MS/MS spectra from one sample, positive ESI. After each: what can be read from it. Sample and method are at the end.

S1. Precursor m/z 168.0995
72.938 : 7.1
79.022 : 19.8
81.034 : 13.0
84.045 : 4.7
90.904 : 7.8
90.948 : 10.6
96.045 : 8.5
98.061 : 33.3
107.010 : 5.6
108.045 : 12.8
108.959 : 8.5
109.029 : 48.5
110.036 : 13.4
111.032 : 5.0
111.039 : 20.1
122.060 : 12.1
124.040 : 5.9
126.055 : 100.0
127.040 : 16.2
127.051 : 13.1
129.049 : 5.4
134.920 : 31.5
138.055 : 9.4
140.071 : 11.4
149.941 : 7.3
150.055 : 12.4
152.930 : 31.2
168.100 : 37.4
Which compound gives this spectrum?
Ion formula C7H15NNaO2+; adduct and structure open. This ion alone may not settle the call. Some main peaks are unassigned, so the spectrum may be mixed. Eluted at 6.1 min.

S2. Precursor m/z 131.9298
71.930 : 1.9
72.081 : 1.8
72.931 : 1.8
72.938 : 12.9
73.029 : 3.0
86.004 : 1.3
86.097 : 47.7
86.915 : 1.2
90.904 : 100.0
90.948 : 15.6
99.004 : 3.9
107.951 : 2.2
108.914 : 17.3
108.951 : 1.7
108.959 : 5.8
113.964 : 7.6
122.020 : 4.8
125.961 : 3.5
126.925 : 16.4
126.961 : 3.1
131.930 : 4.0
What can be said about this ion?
Likely inorganic or metal-containing ion. Confidence 0.80. Eluted at 6.2 min.

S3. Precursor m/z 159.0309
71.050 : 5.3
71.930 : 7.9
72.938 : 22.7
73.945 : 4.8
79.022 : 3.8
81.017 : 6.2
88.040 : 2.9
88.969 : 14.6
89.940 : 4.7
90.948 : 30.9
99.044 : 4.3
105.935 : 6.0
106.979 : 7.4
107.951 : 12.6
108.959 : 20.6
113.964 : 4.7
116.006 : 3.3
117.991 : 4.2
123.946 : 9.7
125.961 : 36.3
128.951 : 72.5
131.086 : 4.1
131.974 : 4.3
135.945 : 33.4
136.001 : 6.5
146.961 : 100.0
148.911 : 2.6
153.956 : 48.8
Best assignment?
Likely inorganic or metal-containing ion. Confidence 0.80. Eluted at 6.1 min.

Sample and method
Listed for the study as a whole: Fungi, Bacteria, Eukaryota
Study design: Ocean sediments from the Arctic and the Gulf of Maine were profiled by untargeted metabolomics. The runs are single environmental samples with no treatment groups.
Preparation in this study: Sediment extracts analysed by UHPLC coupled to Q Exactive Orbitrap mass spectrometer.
Sample metadata: material: ocean sediment; method: UHPLC Q Exactive Orbitrap
Study: Ocean Sediments
